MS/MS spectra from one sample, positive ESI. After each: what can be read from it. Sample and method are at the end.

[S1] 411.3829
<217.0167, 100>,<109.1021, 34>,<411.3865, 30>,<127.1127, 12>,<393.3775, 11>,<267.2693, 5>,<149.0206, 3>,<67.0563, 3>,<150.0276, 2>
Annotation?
Tentative composition C26H51O3+. Retention 4.6 min.

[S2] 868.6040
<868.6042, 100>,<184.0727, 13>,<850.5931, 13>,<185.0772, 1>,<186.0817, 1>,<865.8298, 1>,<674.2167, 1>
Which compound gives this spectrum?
A weak lead: PC 40:5;O2, C48H86NO10P, [M+H]+. (p = 0.61). Retention 4.7 min.
Peak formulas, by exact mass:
184.0727 = C5H15NO4P+
850.5931 = C48H85NO9P+ loss of H2O
868.6042 = precursor

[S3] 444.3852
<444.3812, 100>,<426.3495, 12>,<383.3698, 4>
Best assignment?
Tentative composition C29H50NO2+. This ion alone may not settle the call. (p = 0.52). Retention 4.7 min.
Peak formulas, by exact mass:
383.3698 = C28H47+ loss of CH3NO2
426.3495 = C29H46O2+•
444.3812 = precursor

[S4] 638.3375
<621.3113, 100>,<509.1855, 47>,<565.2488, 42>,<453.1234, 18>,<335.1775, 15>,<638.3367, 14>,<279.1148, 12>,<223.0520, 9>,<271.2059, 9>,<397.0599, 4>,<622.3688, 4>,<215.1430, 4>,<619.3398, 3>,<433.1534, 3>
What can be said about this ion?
Tentative composition C33H54NO7P2+. (p = 0.59). Retention 4.7 min.
Peak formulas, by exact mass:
223.0520 = C11H12O3P+
271.2059 = C19H27O+
279.1148 = C15H20O3P+
453.1234 = C21H27O7P2+
509.1855 = C25H35O7P2+
565.2488 = C29H43O7P2+ loss of C4H11N
621.3113 = C33H51O7P2+ loss of NH3
638.3367 = precursor
Possible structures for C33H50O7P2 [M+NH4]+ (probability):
CC(C)(C)c1ccc(OP2OCC3(CO2)COP(=O)(Oc2ccc(C(C)(C)C)cc2C(C)(C)C)OC3)c(C(C)(C)C)c1, p=39%
other, p=61%

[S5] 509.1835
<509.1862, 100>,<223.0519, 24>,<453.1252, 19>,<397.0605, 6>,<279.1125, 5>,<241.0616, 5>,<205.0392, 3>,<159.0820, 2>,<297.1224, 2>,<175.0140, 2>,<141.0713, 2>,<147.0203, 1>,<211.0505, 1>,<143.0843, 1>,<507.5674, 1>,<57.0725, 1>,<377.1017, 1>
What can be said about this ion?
Reads as metal adduct ion. (p = 0.66). Retention 4.7 min.

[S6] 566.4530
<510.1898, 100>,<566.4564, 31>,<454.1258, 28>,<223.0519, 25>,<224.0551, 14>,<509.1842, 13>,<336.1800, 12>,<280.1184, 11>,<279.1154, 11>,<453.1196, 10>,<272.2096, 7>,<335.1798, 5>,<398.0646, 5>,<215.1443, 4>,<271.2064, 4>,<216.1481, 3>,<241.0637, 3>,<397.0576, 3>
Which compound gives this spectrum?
Tentative composition C30H65NO6P+. Retention 4.7 min.

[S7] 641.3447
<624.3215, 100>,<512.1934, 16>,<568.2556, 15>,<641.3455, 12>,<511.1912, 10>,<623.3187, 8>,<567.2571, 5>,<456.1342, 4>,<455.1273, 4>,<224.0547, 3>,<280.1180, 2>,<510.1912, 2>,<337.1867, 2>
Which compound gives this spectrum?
No confident match or formula. Retention 4.7 min.

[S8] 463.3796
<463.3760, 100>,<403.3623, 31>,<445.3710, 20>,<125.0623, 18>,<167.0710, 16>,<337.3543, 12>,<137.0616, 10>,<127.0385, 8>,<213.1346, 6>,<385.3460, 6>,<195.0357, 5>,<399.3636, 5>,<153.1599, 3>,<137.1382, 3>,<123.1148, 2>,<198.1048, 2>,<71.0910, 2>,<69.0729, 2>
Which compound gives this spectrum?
Tentative composition C29H51O4+. This scan alone may not settle the call. Retention 4.9 min.

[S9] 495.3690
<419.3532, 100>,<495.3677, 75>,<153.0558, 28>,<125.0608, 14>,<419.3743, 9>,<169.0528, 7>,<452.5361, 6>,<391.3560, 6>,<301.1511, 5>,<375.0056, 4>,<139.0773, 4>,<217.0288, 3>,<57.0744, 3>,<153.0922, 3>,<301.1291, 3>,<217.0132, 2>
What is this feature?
Tentative composition C29H51O6+. This scan alone may not settle the call. (p = 0.69). Retention 4.9 min.
Peak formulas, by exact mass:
125.0608 = C7H9O2+
391.3560 = C26H47O2+
419.3532 = C27H47O3+ loss of C2H4O3
495.3677 = precursor

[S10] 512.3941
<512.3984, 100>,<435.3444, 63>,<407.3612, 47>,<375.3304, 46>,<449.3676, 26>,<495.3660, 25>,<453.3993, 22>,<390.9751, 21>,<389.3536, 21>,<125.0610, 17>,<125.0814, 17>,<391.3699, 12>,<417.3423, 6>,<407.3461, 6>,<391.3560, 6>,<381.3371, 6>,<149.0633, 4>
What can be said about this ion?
Composition C29H54NO6+; not identified further. This scan alone may not settle the call. Retention 4.9 min.

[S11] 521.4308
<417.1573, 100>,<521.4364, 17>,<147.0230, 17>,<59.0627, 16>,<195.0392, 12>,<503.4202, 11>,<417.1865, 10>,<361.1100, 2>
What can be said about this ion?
Tentative composition C31H57N2O4+. This ion alone may not settle the call. Retention 4.9 min.

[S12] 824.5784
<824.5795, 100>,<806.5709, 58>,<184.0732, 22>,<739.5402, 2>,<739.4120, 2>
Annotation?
Tentative composition C46H83NO9P+. (p = 0.59). Retention 4.9 min.
Peak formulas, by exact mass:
184.0732 = C5H15NO4P+
806.5709 = C46H81NO8P+ loss of H2O
824.5795 = precursor

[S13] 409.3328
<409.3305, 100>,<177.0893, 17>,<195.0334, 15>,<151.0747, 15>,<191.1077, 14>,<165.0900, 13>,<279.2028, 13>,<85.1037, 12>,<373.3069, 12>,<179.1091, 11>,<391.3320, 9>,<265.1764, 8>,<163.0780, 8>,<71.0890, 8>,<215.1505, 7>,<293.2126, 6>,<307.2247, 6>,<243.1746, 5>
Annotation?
Tentative composition C25H45O4+. This scan alone may not settle the call. Retention 5.0 min.

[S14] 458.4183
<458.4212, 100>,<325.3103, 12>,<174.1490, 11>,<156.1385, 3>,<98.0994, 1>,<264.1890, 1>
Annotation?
Likely formula C27H55NO4 ([M+H]+, ion C27H56NO4+). This scan alone may not settle the call. (p = 0.73). Retention 5.0 min.
Peak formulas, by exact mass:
156.1385 = C9H18NO+
174.1490 = C9H20NO2+
325.3103 = C21H41O2+
458.4212 = precursor

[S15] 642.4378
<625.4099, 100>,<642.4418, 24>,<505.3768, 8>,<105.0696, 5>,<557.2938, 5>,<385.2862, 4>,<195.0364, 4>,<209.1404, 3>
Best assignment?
Tentative composition C38H60NO7+. (p = 0.51). Retention 5.0 min.
Peak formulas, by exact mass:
105.0696 = C8H9+
625.4099 = C38H57O7+ loss of NH3
642.4418 = precursor
Possible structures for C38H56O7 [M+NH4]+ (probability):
CCCCCCCCCCCCCCCC(=O)OCC(O)C1OC(c2ccc(C)cc2)OC2COC(c3ccc(C)cc3)OC21 (in silico), p=10%
other, p=90%

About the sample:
Source given for the study: Homo sapiens/Rattus norvegicus
Method: QTOF positive mode
Project: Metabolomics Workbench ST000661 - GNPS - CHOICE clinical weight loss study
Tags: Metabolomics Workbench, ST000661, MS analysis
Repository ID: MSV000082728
